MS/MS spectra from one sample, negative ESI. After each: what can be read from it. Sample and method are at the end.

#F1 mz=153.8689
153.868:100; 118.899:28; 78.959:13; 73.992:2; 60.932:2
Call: Likely inorganic or metal-containing ion. This scan alone may not settle the call. RT 75 s. CE 35.

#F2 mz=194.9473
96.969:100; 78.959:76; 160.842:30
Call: Likely inorganic or metal-containing ion. RT 76 s. CE 35.

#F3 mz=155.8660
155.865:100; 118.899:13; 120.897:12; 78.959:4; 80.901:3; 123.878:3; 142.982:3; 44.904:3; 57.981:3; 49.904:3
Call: Likely inorganic or metal-containing ion. RT 75 s. CE 35.

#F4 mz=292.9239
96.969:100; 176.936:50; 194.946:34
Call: Likely inorganic or metal-containing ion. RT 75 s. CE 20.

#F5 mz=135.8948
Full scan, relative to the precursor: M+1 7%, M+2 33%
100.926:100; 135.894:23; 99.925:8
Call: Likely inorganic or metal-containing ion. RT 75 s. CE 45.

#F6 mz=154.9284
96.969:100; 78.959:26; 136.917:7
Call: Likely inorganic or metal-containing ion. RT 74 s. CE 20.

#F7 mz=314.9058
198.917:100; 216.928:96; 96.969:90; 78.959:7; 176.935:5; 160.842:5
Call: Likely inorganic or metal-containing ion. RT 73 s. CE 20.

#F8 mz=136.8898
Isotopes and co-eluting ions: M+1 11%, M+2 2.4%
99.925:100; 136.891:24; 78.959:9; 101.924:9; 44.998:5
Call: Likely inorganic or metal-containing ion. RT 74 s. CE 45.

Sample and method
Species: Homo sapiens
MS platform: Thermo Orbitrap Fusion Lumos Tribrid
Preparation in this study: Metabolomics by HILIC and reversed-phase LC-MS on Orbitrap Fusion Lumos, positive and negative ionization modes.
Treatment: rapamycin (mTOR inhibitor)
Health: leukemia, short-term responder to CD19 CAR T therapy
Method: reversed-phase negative mode
Material: CAR-T cells
Dataset: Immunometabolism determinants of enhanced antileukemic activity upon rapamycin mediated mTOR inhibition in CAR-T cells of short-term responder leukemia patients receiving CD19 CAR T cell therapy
